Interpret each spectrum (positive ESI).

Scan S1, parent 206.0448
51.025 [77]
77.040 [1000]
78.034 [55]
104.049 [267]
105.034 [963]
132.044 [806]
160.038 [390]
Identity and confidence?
[M+H]+ of C10H7NO4; best candidate, uncertain: xanthurenic acid, O=C(O)c1cc(O)c2cccc(O)c2n1. Class: Quinolines and derivatives.
Peaks: m/z 77.040 C6H5+; m/z 78.034 C5H4N+; m/z 104.049 C7H6N+; m/z 105.034 C7H5O+; m/z 132.044 C8H6NO+ (C2H2O3 lost)
Candidates for C10H7NO4 [M+H]+, with the chance of each: xanthurenic acid, O=C(O)c1cc(O)c2cccc(O)c2n1 (51%); something else (49%)

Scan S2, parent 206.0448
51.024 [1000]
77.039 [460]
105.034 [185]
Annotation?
Composition C10H8NO4+; not identified further.

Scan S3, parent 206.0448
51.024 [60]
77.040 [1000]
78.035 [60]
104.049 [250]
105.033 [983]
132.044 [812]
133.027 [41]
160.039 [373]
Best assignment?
[M+H]+ of C10H7NO4; best candidate, uncertain: xanthurenic acid, O=C(O)c1cc(O)c2cccc(O)c2n1. Class: Quinolines and derivatives.
Peaks: m/z 77.040 C6H5+; m/z 78.035 C5H4N+; m/z 104.049 C7H6N+; m/z 105.033 C7H5O+; m/z 132.044 C8H6NO+ (C2H2O3 lost); m/z 160.039 C9H6NO2+ (CH2O2 lost)
Candidates for C10H7NO4 [M+H]+, with the chance of each: xanthurenic acid, O=C(O)c1cc(O)c2cccc(O)c2n1 (51%); something else (49%)

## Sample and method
Organism or sample type: Ginkgo biloba
Instrument: 6520B Q-TOF LC/MS
Material: 6-hydroxykynurenic acid
Run type: standard
Title: MS/MS spectra of 48 purified compounds from Ginkgo Biloba
